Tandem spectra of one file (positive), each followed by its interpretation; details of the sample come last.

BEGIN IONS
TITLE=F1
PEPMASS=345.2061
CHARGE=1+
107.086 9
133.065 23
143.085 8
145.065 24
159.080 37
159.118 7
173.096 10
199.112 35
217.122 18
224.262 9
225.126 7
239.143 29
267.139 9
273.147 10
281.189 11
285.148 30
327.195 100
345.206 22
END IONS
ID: Likely formula C21H28O4 ([M+H]+, ion C21H29O4+). Eluted at 8.0 min.

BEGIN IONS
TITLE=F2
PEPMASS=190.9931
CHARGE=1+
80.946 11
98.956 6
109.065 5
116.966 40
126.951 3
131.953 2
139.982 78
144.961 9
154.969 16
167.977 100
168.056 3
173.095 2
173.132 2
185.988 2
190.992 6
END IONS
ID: Reads as inorganic or metal-containing ion. (p = 0.80). Eluted at 8.1 min.

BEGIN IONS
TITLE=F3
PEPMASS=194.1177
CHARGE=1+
58.066 23 C3H8N+ (C8H8O2 lost)
107.049 4 C7H7O+ (C4H9NO lost)
135.044 83 C8H7O2+ (C3H9N lost)
141.971 8
147.956 3
170.973 7
171.015 6
194.118 100 C11H16NO2+ (precursor)
END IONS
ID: [M]+ of C11H16NO2; best candidate, uncertain: (4-carboxyphenyl)methyl-trimethylazanium, C[N+](C)(C)Cc1ccc(C(=O)O)cc1. (p = 0.57). Eluted at 8.1 min.
Structure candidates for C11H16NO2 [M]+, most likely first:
  (4-carboxyphenyl)methyl-trimethylazanium, C[N+](C)(C)Cc1ccc(C(=O)O)cc1 0.57
  (3-carboxyphenyl)methyl-trimethylazanium, C[N+](C)(C)Cc1cccc(C(=O)O)c1 0.06
  other 0.37

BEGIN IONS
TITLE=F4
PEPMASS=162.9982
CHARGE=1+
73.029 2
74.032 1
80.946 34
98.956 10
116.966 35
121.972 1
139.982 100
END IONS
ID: Reads as inorganic or metal-containing ion. (p = 0.80). Eluted at 8.1 min.

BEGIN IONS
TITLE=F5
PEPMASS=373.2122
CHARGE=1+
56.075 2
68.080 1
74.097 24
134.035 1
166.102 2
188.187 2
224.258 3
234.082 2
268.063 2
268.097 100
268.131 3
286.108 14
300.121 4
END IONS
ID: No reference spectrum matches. Tentative formulas, best first: C21H29N2O4+, score 0.11. By mass alone: 74.097 C4H12N+. Eluted at 8.1 min.

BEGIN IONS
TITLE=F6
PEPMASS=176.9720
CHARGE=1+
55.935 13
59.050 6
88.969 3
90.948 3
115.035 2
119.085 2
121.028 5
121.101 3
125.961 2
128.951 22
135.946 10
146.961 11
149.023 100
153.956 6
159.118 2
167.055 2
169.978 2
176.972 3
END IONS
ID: Reads as inorganic or metal-containing ion. A better scan would help confirm this. (p = 0.78). Eluted at 8.2 min.

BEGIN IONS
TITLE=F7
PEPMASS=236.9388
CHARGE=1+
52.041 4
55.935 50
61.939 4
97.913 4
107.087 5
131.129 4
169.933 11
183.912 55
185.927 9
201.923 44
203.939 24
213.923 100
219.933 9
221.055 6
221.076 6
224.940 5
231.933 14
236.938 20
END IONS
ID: Reads as inorganic or metal-containing ion. (p = 0.80). Eluted at 8.3 min.

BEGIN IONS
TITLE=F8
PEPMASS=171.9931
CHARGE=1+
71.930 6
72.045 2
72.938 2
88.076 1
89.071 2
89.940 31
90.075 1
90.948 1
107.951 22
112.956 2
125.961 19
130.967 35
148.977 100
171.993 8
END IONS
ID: Reads as inorganic or metal-containing ion. (p = 0.80). Eluted at 8.3 min.

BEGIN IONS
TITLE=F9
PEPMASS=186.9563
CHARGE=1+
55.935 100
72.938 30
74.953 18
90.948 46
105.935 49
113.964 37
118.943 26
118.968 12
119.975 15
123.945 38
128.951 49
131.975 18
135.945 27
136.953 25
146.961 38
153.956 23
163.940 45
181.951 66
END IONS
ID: Reads as inorganic or metal-containing ion. (p = 0.80). Eluted at 8.4 min.

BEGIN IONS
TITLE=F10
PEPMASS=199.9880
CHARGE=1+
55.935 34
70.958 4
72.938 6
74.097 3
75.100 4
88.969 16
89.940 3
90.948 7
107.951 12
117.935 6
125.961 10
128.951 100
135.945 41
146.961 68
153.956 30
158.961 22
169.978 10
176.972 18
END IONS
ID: Reads as inorganic or metal-containing ion. (p = 0.80). Eluted at 8.5 min.

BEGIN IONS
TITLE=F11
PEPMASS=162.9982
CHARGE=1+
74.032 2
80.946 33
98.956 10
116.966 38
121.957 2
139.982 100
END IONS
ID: Reads as inorganic or metal-containing ion. (p = 0.80). Eluted at 8.6 min.

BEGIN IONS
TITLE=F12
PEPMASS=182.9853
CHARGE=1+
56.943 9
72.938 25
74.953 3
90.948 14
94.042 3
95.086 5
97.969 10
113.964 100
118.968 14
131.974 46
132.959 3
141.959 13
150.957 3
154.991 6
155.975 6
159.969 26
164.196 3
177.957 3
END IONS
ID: Reads as inorganic or metal-containing ion. (p = 0.80). Eluted at 8.6 min.

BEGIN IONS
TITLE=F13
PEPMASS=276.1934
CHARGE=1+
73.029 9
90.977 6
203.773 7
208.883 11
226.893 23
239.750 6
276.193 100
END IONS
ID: The ion is C15H27NNaO2+. This ion alone may not settle the call. Eluted at 8.7 min.

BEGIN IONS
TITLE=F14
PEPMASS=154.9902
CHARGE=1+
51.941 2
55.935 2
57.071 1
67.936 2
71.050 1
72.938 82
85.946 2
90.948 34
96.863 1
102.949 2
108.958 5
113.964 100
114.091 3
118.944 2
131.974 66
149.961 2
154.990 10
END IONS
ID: Reads as inorganic or metal-containing ion. (p = 0.80). Eluted at 8.7 min.

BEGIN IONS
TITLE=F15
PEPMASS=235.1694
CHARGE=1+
57.034 20 C3H5O+ (C12H18O lost)
57.071 9 C4H9+ (C11H14O2 lost)
119.085 4 C9H11+ (C6H12O2 lost)
121.101 39 C9H13+ (C6H10O2 lost)
133.101 5 C10H13+ (C5H10O2 lost)
135.117 9 C10H15+ (C5H8O2 lost)
147.117 4 C11H15+ (C4H8O2 lost)
149.096 5 C10H13O+ (C5H10O lost)
150.103 4
161.132 4 C12H17+ (C3H6O2 lost)
163.113 6 C11H15O+ (C4H8O lost)
179.107 9 C11H15O2+ (C4H8 lost)
179.143 48 C12H19O+ (C3H4O lost)
189.163 3
211.928 4
217.159 14 C15H21O+ (H2O lost)
224.254 4
235.169 100 C15H23O2+ (precursor)
END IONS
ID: Likely formula C15H22O2 ([M+H]+, ion C15H23O2+). (p = 0.89). Eluted at 8.9 min.

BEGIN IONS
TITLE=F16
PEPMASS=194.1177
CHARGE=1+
58.066 29 C3H8N+ (C8H8O2 lost)
66.060 3
82.934 5
107.049 5 C7H7O+ (C4H9NO lost)
111.082 3
118.954 3
135.044 93 C8H7O2+ (C3H9N lost)
141.971 9
170.974 9
176.072 3
194.118 100 C11H16NO2+ (precursor)
END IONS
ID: [M]+ of C11H16NO2; best candidate, uncertain: (4-carboxyphenyl)methyl-trimethylazanium, C[N+](C)(C)Cc1ccc(C(=O)O)cc1. (p = 0.56). Eluted at 8.9 min.
Structure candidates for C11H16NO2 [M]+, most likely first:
  (4-carboxyphenyl)methyl-trimethylazanium, C[N+](C)(C)Cc1ccc(C(=O)O)cc1 0.56
  (3-carboxyphenyl)methyl-trimethylazanium, C[N+](C)(C)Cc1cccc(C(=O)O)c1 0.06
  other 0.38

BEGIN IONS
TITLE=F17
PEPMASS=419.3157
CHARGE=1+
57.071 48 C4H9+
71.086 98 C5H11+
74.097 7
85.102 53 C6H13+
89.049 7
149.023 100 C8H5O3+
218.790 21
218.813 11
250.862 6
251.117 6
300.086 25
303.314 9
318.096 7
387.677 7
407.352 6
END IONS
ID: Likely formula C26H42O4 ([M+H]+, ion C26H43O4+). Likely class: Benzene and substituted derivatives. A better scan would help confirm this. (p = 0.93). Eluted at 9.0 min.
Structure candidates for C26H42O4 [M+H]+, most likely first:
  Diisononyl phthalate, CC(C)CCCCCCOC(=O)c1ccccc1C(=O)OCCCCCCC(C)C 0.30
  Maxacalcitol, C=C1C(=CC=C2CCCC3(C)C2CCC3C(C)OCCC(C)(C)O)CC(O)CC1O 0.09
  Bis(3,5,5-trimethylhexyl) phthalate, CC(CCOC(=O)c1ccccc1C(=O)OCCC(C)CC(C)(C)C)CC(C)(C)C 0.07
  Dinonyl phthalate, CCCCCCCCCOC(=O)c1ccccc1C(=O)OCCCCCCCCC 0.04
  Octyl decyl phthalate, CCCCCCCCCCOC(=O)c1ccccc1C(=O)OCCCCCCCC 0.03
  other 0.47

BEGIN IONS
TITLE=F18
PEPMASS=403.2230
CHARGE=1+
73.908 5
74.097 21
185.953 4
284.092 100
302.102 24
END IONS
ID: Best ion formula, uncertain: C22H31N2O5+. Much of the strong signal is not assigned to this ion. Eluted at 9.0 min.

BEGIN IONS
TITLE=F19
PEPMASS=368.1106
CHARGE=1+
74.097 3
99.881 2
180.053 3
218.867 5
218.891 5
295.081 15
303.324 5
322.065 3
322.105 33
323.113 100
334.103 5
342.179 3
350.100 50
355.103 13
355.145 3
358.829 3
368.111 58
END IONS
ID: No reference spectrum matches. No confident formula. Mass differences fit H2O to 350.100, CH2O2 to 322.105. Eluted at 9.0 min.

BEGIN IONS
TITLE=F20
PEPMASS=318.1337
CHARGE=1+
148.076 3
163.099 45 C10H13NO+•
188.107 3
200.107 11 C13H14NO+ (C4H6O4 lost)
204.102 3
216.102 5 C13H14NO2+ (C4H6O3 lost)
228.102 11 C14H14NO2+ (C3H6O3 lost)
230.045 11 C12H8NO4+ (C5H12O lost)
244.064 9
244.097 14 C14H14NO3+ (C3H6O2 lost)
254.080 5
262.072 4
262.107 11 C14H16NO4+ (C3H4O lost)
272.091 100 C15H14NO4+ (C2H6O lost)
273.099 5
290.066 3
290.103 65 C15H16NO5+ (C2H4 lost)
318.133 58 C17H20NO5+ (precursor)
END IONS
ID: Likely formula C17H19NO5 ([M+H]+, ion C17H20NO5+). (p = 0.83). Eluted at 9.0 min.

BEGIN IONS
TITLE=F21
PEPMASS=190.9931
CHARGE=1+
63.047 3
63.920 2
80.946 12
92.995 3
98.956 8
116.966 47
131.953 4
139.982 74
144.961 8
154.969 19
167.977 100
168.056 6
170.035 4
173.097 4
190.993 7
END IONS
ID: Reads as inorganic or metal-containing ion. (p = 0.80). Eluted at 9.0 min.

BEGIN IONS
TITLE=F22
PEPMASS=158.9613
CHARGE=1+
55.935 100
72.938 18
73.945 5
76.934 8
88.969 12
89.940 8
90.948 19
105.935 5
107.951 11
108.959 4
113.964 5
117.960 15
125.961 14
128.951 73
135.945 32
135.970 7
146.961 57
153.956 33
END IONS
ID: Reads as inorganic or metal-containing ion. (p = 0.80). Eluted at 9.0 min.

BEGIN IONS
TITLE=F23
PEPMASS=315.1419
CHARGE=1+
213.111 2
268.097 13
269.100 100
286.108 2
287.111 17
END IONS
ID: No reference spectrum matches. Tentative formulas, best first: C13H24NaO7+, score 0.11. Mass differences fit C2H4 to 287.111, C2H6O to 269.100. Eluted at 9.1 min.

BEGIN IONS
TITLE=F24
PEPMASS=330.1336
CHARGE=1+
55.942 1
88.076 2
224.952 1
226.778 2
256.096 2
257.104 4
284.092 100 C16H14NO4+ (C2H6O lost)
302.103 25 C16H16NO5+ (C2H4 lost)
END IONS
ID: Likely formula C18H19NO5 ([M+H]+, ion C18H20NO5+). (p = 0.90). Eluted at 9.2 min.

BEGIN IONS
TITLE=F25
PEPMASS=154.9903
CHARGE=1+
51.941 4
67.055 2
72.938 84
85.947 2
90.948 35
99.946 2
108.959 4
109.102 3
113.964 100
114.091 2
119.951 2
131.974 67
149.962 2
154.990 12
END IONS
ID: Reads as inorganic or metal-containing ion. (p = 0.80). Eluted at 9.2 min.

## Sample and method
Mass spectrometer: Q Exactive HF
Study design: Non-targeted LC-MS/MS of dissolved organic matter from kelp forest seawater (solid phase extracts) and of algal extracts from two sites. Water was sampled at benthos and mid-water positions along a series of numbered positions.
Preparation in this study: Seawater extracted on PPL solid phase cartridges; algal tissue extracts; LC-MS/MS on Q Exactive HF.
Run type: pooled QC
Project: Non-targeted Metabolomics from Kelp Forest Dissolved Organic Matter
